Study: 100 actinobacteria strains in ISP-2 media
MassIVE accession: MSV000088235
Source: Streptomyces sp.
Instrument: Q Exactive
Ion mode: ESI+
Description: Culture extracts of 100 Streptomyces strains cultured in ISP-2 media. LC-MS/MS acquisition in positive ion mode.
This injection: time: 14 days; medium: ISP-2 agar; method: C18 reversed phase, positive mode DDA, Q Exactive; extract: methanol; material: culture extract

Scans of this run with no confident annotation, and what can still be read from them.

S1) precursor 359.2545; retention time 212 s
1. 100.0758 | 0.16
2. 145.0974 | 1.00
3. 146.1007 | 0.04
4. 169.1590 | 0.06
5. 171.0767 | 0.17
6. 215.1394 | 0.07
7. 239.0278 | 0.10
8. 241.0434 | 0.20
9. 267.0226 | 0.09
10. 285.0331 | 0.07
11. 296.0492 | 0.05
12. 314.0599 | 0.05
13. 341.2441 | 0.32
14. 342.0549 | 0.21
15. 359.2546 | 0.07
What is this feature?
C18H35N2O5+; most likely C18H34N2O5 as [M+H]+. No structure assigned.
Assigned peaks: 359.2546 C18H35N2O5+ (precursor) | 341.2441 C18H33N2O4+ (H2O lost) | 215.1394 C10H19N2O3+ (C8H16O2 lost) | 171.0767 C7H11N2O3+ (C11H24O2 lost) | 169.1590 C11H21O+ (C7H14N2O4 lost) | 145.0974 C6H13N2O2+ | 100.0758 C5H10NO+

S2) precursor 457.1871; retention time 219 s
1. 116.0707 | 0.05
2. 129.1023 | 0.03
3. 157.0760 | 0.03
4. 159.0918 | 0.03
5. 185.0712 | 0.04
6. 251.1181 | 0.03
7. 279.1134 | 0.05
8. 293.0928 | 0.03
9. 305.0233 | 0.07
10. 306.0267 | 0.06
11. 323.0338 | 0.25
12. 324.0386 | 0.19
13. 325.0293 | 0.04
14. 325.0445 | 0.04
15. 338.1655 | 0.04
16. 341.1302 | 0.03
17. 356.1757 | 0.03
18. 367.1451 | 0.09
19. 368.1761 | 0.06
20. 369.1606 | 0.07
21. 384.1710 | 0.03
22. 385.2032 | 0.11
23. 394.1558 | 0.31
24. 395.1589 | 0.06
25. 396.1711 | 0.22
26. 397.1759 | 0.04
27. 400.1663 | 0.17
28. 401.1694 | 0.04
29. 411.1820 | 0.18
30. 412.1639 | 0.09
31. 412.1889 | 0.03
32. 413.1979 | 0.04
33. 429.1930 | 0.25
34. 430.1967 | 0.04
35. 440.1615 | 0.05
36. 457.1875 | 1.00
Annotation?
Ion formula probably C26H25N4O4+.
Assigned peaks: 457.1875 C26H25N4O4+ (precursor) | 440.1615 C26H22N3O4+ (NH3 lost) | 429.1930 C25H25N4O3+ (CO lost) | 413.1979 C25H25N4O2+ (CO2 lost) | 412.1639 C25H22N3O3+ (CH3NO lost) | 411.1820 C25H23N4O2+ (CH2O2 lost) | 400.1663 C24H22N3O3+ (C2H3NO lost) | 396.1711 C25H22N3O2+ (CH3NO2 lost) | 394.1558 C25H20N3O2+ (CH5NO2 lost) | 385.2032 C24H25N4O+ (C2O3 lost) | 384.1710 C24H22N3O2+ (C2H3NO2 lost) | 369.1606 C24H21N2O2+ (C2H4N2O2 lost) | 368.1761 C24H22N3O+ (C2H3NO3 lost) | 367.1451 C24H19N2O2+ (C2H6N2O2 lost) | 356.1757 C23H22N3O+ (C3H3NO3 lost) | 341.1302 C22H17N2O2+ (C4H8N2O2 lost) | 338.1655 C23H20N3+ (C3H5NO4 lost) | 293.0928 C17H13N2O3+ (C9H12N2O lost) | 279.1134 C17H15N2O2+ (C9H10N2O2 lost) | 251.1181 C16H15N2O+ | 185.0712 C11H9N2O+ | 159.0918 C10H11N2+ | 157.0760 C10H9N2+ | 129.1023 C6H13N2O+ | 116.0707 C5H10NO2+

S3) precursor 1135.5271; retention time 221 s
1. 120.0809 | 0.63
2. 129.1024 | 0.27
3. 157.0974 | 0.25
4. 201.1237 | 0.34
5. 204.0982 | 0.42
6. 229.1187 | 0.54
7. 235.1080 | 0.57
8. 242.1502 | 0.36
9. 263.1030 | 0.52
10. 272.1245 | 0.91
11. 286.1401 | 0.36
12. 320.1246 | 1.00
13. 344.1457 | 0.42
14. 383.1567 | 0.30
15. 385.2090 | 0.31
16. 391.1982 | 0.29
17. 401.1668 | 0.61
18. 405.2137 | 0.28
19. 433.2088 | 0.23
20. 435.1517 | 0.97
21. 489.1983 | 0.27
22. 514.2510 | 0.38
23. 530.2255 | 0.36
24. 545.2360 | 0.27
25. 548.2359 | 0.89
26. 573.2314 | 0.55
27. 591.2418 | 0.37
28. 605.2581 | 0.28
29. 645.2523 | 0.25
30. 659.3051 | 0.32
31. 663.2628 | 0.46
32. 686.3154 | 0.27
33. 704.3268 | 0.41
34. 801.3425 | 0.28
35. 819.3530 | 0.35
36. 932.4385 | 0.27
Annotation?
Fragments with one fitting formula: 157.0974 C7H13N2O2+, 129.1024 C6H13N2O+, 120.0809 C8H10N+. Often a marker: 120.0809 (phenylalanine immonium); isomers are possible.

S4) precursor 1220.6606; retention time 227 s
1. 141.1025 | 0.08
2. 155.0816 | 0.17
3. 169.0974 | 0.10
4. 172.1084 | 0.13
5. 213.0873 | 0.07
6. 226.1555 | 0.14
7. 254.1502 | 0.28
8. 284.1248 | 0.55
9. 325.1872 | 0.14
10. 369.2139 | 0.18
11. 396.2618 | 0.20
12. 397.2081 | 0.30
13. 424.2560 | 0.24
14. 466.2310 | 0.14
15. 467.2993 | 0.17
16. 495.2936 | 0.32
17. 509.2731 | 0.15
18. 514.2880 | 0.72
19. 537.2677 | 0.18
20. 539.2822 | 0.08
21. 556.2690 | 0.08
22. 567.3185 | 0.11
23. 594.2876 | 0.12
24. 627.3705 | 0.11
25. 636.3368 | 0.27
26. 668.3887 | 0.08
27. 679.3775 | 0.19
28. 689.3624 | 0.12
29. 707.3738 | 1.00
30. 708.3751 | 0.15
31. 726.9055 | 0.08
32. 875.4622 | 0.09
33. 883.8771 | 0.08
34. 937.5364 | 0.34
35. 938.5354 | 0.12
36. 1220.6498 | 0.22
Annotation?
Fragments with one fitting formula: 155.0816 C7H11N2O2+, 141.1025 C7H13N2O+.

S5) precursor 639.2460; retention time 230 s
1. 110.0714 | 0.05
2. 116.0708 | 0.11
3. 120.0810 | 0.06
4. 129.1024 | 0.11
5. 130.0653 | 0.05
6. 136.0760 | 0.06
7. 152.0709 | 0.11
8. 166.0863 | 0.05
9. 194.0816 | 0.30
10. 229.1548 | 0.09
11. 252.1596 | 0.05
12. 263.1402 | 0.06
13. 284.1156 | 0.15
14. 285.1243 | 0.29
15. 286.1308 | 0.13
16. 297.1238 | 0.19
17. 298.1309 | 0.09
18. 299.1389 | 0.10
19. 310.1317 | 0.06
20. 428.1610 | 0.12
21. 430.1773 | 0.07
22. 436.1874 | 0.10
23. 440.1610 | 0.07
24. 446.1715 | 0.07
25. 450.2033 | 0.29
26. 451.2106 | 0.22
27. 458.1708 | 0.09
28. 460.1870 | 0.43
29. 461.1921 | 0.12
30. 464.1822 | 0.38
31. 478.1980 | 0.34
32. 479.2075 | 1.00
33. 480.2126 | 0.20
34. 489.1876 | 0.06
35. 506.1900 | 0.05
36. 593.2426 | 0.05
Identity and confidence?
Tentative formulas, best first: C35H35N4O8+ 0.18. Fragments with one fitting formula: 152.0709 C8H10NO2+, 136.0760 C8H10NO+, 130.0653 C9H8N+, 129.1024 C6H13N2O+, 120.0810 C8H10N+, 116.0708 C5H10NO2+.

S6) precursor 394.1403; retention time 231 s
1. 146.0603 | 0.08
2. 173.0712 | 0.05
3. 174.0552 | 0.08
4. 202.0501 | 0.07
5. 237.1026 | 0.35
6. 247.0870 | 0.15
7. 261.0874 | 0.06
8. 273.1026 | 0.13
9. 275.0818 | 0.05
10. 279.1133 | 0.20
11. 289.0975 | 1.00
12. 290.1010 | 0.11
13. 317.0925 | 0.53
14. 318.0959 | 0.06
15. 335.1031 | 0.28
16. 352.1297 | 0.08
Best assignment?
C21H20N3O5+; most likely C21H19N3O5 as [M+H]+. No structure assigned. Likely class: Carboxylic acids and derivatives.
Assigned peaks: 352.1297 C19H18N3O4+ (C2H2O lost) | 335.1031 C19H15N2O4+ (C2H5NO lost) | 317.0925 C19H13N2O3+ (C2H7NO2 lost) | 289.0975 C18H13N2O2+ (C3H7NO3 lost) | 279.1133 C17H15N2O2+ (C4H5NO3 lost) | 275.0818 C17H11N2O2+ (C4H9NO3 lost) | 273.1026 C18H13N2O+ (C3H7NO4 lost) | 261.0874 C13H13N2O4+ (C8H7NO lost) | 247.0870 C16H11N2O+ (C5H9NO4 lost) | 237.1026 C15H13N2O+ (C6H7NO4 lost) | 202.0501 C11H8NO3+ (C10H12N2O2 lost) | 174.0552 C10H8NO2+ | 173.0712 C10H9N2O+ | 146.0603 C9H8NO+

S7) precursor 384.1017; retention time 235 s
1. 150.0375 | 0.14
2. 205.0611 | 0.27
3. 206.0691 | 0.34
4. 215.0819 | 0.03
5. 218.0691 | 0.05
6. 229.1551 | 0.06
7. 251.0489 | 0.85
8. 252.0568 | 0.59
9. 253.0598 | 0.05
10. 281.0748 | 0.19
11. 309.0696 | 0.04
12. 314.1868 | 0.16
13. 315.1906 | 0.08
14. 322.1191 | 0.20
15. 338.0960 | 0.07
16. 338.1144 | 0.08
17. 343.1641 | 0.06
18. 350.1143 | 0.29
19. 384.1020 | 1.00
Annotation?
Tentative formulas, best first: C19H18N3O4S+ 0.78; C16H19FN3O5S+ 0.20. If right, neutral C19H17N3O4S, [M+H]+. Under C19H18N3O4S+: assigned ions: 350.1143 C19H16N3O4+, 338.1144 C18H16N3O4+, 338.0960 C18H16N3O2S+, 322.1191 C18H16N3O3+, 309.0696 C17H13N2O2S+, 281.0748 C16H13N2OS+, 251.0489 C11H11N2O3S+, 215.0819 C12H11N2O2+, 205.0611 C10H9N2O3+, 150.0375 C8H8NS+. Precursor loses H2S to 350.1143.

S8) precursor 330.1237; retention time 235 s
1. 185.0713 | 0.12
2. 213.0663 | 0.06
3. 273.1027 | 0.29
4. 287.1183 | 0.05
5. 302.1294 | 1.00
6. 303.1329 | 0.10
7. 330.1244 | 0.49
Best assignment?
C20H16N3O2+; most likely C20H15N3O2 as [M+H]+. No structure assigned.
Assigned peaks: 330.1244 C20H16N3O2+ (precursor) | 302.1294 C19H16N3O+ (CO lost) | 287.1183 C19H15N2O+ (HNCO lost) | 273.1027 C18H13N2O+ (C2H3NO lost) | 213.0663 C12H9N2O2+ (C8H7N lost) | 185.0713 C11H9N2O+ (C9H7NO lost)
